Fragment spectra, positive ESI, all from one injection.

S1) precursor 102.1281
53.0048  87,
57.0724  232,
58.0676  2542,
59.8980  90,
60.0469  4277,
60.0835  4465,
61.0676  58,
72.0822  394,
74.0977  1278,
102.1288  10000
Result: Ion formula probably C6H16N+. Much of the strong signal is not assigned to this ion. Eluted at 9.7 min.

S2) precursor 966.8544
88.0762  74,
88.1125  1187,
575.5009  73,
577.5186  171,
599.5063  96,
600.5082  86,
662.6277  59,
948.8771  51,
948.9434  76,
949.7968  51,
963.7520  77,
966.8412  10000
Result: Ion formula probably C62H112NO6+. This scan alone may not settle the call. Eluted at 10.1 min.
Assigned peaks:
- m/z 575.5009 C37H67O4+
- m/z 577.5186 C37H69O4+
- m/z 599.5063 C39H67O4+
- m/z 662.6277 C46H80NO+
- m/z 966.8412 C62H112NO6+ precursor

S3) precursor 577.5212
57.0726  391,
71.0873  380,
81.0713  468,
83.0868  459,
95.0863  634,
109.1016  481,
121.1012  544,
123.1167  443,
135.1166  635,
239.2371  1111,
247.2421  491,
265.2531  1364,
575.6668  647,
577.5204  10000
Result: Ion formula probably C37H69O4+. Eluted at 10.6 min.
Assigned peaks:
- m/z 81.0713 C6H9+
- m/z 83.0868 C6H11+
- m/z 95.0863 C7H11+
- m/z 109.1016 C8H13+
- m/z 121.1012 C9H13+
- m/z 123.1167 C9H15+
- m/z 135.1166 C10H15+
- m/z 239.2371 C16H31O+
- m/z 247.2421 C18H31+
- m/z 265.2531 C18H33O+
- m/z 577.5204 C37H69O4+ precursor

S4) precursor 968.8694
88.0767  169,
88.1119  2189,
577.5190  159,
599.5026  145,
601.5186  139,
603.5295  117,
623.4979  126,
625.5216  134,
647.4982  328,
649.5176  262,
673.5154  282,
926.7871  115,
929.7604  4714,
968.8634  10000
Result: Ion formula probably C62H114NO6+. This scan alone may not settle the call. Eluted at 10.3 min.

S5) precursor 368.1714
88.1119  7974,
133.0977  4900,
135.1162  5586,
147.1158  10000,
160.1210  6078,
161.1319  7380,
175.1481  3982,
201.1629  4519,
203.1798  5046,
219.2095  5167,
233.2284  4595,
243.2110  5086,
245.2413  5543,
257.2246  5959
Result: By mass alone: 88.1119 C5H14N+. Eluted at 10.7 min.

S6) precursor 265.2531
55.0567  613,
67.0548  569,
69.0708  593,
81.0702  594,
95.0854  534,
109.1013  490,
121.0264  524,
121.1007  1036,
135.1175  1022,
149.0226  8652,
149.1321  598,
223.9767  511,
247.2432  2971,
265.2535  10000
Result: The ion is C18H33O+. Eluted at 10.6 min.

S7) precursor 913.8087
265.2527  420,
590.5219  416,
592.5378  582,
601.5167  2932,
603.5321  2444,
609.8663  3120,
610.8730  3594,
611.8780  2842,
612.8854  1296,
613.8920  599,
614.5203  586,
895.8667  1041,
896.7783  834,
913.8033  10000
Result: Ion formula probably C58H106NO6+. What was isolated is the M+1 isotope of that ion. Eluted at 10.4 min.

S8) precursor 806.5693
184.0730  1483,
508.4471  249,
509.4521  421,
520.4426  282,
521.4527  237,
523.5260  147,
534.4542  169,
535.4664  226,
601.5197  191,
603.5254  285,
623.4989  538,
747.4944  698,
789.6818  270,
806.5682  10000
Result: Likely formula C46H80NO8P ([M+H]+, ion C46H81NO8P+). Eluted at 9.7 min.
Assigned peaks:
- m/z 184.0730 C5H15NO4P+
- m/z 523.5260 C38H67+
- m/z 534.4542 C33H60NO4+
- m/z 601.5197 C39H69O4+
- m/z 747.4944 C43H72O8P+ (loss of C3H9N)
- m/z 806.5682 C46H81NO8P+ precursor

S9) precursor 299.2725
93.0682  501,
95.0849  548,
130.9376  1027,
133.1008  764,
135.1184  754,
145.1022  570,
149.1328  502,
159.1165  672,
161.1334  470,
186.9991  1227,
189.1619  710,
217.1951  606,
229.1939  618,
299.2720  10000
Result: Ion formula probably C22H35+. This scan alone may not settle the call. Eluted at 11.0 min.
Assigned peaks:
- m/z 95.0849 C7H11+
- m/z 133.1008 C10H13+
- m/z 145.1022 C11H13+
- m/z 149.1328 C11H17+
- m/z 159.1165 C12H15+
- m/z 161.1334 C12H17+
- m/z 217.1951 C16H25+ (loss of C6H10)
- m/z 229.1939 C17H25+ (loss of C5H10)
- m/z 299.2720 C22H35+ precursor

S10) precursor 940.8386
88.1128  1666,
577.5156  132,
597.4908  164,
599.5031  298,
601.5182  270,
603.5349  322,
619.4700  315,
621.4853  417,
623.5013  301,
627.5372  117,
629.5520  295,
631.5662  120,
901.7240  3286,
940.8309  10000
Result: The ion is C60H110NO6+. This scan alone may not settle the call. Eluted at 10.1 min.

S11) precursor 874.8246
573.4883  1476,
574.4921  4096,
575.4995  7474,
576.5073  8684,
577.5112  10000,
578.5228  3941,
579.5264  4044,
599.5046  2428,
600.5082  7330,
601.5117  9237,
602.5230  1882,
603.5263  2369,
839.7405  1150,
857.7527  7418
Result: Ion formula probably C56H108NO5+. Eluted at 10.2 min.
Assigned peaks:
- m/z 575.4995 C37H67O4+

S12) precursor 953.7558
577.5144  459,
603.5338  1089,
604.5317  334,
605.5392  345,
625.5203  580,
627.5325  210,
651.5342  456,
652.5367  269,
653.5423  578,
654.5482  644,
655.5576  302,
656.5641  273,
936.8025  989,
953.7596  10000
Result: Ion formula probably C63H101O6+. Eluted at 10.4 min.

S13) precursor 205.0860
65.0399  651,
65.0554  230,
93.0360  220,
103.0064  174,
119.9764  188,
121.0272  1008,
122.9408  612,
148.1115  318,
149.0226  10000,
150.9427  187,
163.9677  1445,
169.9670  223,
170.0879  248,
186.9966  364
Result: [M+H-H2O]+ of C12H14O4; probably Monobutyl phthalate, CCCCOC(=O)c1ccccc1C(=O)O or a near isomer. Eluted at 9.6 min.
Assigned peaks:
- m/z 65.0399 C5H5+
- m/z 121.0272 C7H5O2+ (loss of C5H8O)
- m/z 149.0226 C8H5O3+ (loss of C4H8)
Candidates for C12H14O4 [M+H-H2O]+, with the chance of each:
- Monobutyl phthalate, CCCCOC(=O)c1ccccc1C(=O)O: 0.40
- none of these: 0.60

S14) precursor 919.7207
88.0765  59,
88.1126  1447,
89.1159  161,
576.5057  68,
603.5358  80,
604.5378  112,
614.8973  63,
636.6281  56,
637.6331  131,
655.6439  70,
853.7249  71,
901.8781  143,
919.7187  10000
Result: Ion formula probably C57H100KO6+. Another ion of the same compound would help confirm this. Eluted at 10.3 min.

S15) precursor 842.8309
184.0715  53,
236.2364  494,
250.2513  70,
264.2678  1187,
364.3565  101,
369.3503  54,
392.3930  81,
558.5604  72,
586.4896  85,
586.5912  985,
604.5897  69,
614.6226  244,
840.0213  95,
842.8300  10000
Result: Tentatively the lipid Cer 56:3;O2 (C56H107NO3, [M+H]+). Eluted at 10.4 min.
Assigned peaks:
- m/z 236.2364 C16H30N+
- m/z 250.2513 C17H32N+
- m/z 264.2678 C18H34N+
- m/z 364.3565 C24H46NO+
- m/z 369.3503 C27H45+
- m/z 558.5604 C38H72NO+
- m/z 586.5912 C40H76NO+
- m/z 614.6226 C42H80NO+
- m/z 842.8300 C56H108NO3+ precursor

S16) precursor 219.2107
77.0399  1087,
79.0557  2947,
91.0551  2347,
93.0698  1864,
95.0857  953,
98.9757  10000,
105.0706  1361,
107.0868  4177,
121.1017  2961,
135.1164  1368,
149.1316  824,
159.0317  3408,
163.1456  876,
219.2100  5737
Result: Ion formula probably C16H27+. Eluted at 10.9 min.
Assigned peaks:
- m/z 77.0399 C6H5+
- m/z 79.0557 C6H7+
- m/z 91.0551 C7H7+
- m/z 93.0698 C7H9+
- m/z 95.0857 C7H11+
- m/z 105.0706 C8H9+
- m/z 107.0868 C8H11+
- m/z 121.1017 C9H13+ (loss of C7H14)
- m/z 135.1164 C10H15+ (loss of C6H12)
- m/z 149.1316 C11H17+ (loss of C5H10)
- m/z 219.2100 C16H27+ precursor

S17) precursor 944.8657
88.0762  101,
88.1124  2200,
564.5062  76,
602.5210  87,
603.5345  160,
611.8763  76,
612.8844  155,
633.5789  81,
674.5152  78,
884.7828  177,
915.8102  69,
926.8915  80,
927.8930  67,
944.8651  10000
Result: Ion formula probably C60H114NO6+. Eluted at 10.5 min.
Assigned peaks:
- m/z 603.5345 C39H71O4+
- m/z 944.8651 C60H114NO6+ precursor

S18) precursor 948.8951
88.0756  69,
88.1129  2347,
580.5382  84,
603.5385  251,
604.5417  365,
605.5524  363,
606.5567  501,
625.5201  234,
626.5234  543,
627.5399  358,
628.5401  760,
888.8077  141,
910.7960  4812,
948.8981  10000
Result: Ion formula probably C60H118NO6+. Eluted at 10.8 min.

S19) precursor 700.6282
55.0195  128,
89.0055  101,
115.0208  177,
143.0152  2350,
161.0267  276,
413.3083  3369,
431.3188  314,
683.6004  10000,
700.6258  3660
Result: Tentatively octadecyl 3-(3-octadecoxy-3-oxopropyl)sulfanylpropanoate, CCCCCCCCCCCCCCCCCCOC(=O)CCSCCC(=O)OCCCCCCCCCCCCCCCCCC or a related isomer (C42H82O4S, [M+NH4]+). Eluted at 10.0 min.
Assigned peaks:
- m/z 143.0152 C6H7O2S+
- m/z 683.6004 C42H83O4S+ (loss of NH3)
- m/z 700.6258 C42H86NO4S+ precursor
Candidates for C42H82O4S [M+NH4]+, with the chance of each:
- octadecyl 3-(3-octadecoxy-3-oxopropyl)sulfanylpropanoate, CCCCCCCCCCCCCCCCCCOC(=O)CCSCCC(=O)OCCCCCCCCCCCCCCCCCC: 0.52
- CC(C)CCCCCCCCCCCCCCCOC(=O)CCSCCC(=O)OCCCCCCCCCCCCCCCC(C)C: 0.11
- none of these: 0.37

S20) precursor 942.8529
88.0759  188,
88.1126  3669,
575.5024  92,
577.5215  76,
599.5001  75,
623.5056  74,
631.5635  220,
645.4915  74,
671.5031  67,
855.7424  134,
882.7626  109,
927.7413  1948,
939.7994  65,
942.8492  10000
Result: Ion formula probably C60H112NO6+. Eluted at 10.2 min.
Assigned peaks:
- m/z 631.5635 C41H75O4+
- m/z 942.8492 C60H112NO6+ precursor

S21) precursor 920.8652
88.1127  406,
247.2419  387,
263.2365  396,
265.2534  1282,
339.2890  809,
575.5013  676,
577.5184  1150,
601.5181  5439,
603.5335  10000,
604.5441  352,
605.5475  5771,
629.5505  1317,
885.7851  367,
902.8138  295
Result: Ion formula probably C58H114NO6+. Eluted at 10.6 min.

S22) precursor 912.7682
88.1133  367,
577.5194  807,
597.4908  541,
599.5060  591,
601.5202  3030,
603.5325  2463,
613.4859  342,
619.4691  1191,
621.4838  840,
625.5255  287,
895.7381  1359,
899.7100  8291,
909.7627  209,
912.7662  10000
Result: Ion formula probably C57H102NO7+. Eluted at 9.9 min.

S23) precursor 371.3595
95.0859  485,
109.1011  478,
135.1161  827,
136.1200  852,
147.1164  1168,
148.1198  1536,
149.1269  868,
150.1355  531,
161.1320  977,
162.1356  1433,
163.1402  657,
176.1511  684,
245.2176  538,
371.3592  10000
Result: Ion formula probably C27H45+. What was isolated is the M+2 isotope of that ion. Eluted at 10.9 min.

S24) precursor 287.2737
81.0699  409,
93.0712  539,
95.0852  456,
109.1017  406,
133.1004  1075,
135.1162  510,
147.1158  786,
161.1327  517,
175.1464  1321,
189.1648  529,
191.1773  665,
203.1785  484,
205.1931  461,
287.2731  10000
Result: The ion is C21H35+. Eluted at 10.7 min.
Assigned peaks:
- m/z 81.0699 C6H9+
- m/z 93.0712 C7H9+
- m/z 95.0852 C7H11+
- m/z 109.1017 C8H13+
- m/z 133.1004 C10H13+
- m/z 135.1162 C10H15+
- m/z 147.1158 C11H15+
- m/z 161.1327 C12H17+
- m/z 189.1648 C14H21+ (loss of C7H14)
- m/z 203.1785 C15H23+ (loss of C6H12)
- m/z 287.2731 C21H35+ precursor

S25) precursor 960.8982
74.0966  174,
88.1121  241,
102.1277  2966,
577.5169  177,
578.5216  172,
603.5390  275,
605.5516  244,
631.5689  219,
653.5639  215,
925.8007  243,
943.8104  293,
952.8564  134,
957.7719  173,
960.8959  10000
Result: Ion formula probably C61H118NO6+. This scan alone may not settle the call. Eluted at 10.6 min.
Assigned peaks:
- m/z 577.5169 C37H69O4+
- m/z 603.5390 C39H71O4+
- m/z 605.5516 C39H73O4+
- m/z 631.5689 C41H75O4+
- m/z 960.8959 C61H118NO6+ precursor

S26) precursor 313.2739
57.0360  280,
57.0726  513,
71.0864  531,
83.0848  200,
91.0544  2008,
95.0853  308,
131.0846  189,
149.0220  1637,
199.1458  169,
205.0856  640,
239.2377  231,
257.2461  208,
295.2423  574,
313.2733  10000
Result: Tentatively the lipid MG 16:0 (C19H38O4, [M+H-H2O]+). Eluted at 10.2 min.

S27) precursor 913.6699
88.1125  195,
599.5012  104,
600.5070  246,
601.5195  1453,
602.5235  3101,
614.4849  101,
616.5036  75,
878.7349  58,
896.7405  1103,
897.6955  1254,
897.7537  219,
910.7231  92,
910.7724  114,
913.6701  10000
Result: Ion formula probably C57H94KO6+. Eluted at 9.7 min.
Assigned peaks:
- m/z 601.5195 C39H69O4+
- m/z 913.6701 C57H94KO6+ precursor

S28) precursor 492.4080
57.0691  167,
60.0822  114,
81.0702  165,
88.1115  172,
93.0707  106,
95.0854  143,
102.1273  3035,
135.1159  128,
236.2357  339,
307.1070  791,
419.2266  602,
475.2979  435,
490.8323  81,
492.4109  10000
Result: By mass alone: 102.1273 C6H16N+, 88.1115 C5H14N+, 81.0702 C6H9+, 57.0691 C4H9+. Candidate ion formulas, none certain: C30H54NO4+ 0.36. Eluted at 9.7 min.

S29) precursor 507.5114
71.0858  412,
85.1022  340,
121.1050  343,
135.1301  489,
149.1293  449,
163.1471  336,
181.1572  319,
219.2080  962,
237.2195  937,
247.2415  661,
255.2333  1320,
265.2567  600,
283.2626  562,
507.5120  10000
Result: By mass alone: 85.1022 C6H13+, 71.0858 C5H11+. Eluted at 9.7 min.

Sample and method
Organism or sample type: Homo sapiens
Study design: Serum lipidomics of patients with secondary progressive multiple sclerosis (SPMS) compared with benign multiple sclerosis (BMS). The aim is to find lipid biomarkers that distinguish SPMS from BMS. Pooled plasma, lipid standards and experiment pool runs serve as controls.
Preparation in this study: Serum lipid extraction.
Sample: material: serum; method: LC-QTOF positive mode; clinical group: secondary progressive multiple sclerosis
Data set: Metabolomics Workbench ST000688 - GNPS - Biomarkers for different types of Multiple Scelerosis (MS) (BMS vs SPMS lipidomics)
